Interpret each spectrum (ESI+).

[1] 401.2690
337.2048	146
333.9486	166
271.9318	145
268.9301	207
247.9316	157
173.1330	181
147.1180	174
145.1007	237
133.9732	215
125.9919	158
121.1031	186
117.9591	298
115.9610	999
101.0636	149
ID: Ion formula probably C25H37O4+. Much of the strong signal is not assigned to this ion. RT 4.8 min.

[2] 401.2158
393.9730	145
384.7623	194
221.0810	132
201.1119	525 <C10H17O4+>
183.1008	470 <C10H15O3+>
157.9800	129
133.9685	151
129.0542	858 <C6H9O3+>
121.1048	132
119.9555	155
117.9608	163
115.9611	210
111.0441	999 <C6H7O2+>
101.0593	494 <C5H9O2+>
ID: Ion formula probably C20H33O8+. RT 5.9 min.

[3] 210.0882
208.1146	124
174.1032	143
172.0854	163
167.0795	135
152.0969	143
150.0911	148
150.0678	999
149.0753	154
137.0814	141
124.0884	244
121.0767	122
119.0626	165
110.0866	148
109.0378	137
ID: Losses from the precursor: C2H4O2 to 150.0678, C3H2O3 to 124.0884. Formula candidates: C7H17NO4P+ 0.19; C9H12N3O3+ 0.14. RT 10.4 min.

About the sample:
Organisms in the study include: Homo sapiens, Rattus norvegicus
MS platform: maXis
Preparation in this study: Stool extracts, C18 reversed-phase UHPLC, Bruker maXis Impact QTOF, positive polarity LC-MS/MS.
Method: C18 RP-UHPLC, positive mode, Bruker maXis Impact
Material: stool
Dataset: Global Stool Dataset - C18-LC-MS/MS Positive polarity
Tags: Stool
MassIVE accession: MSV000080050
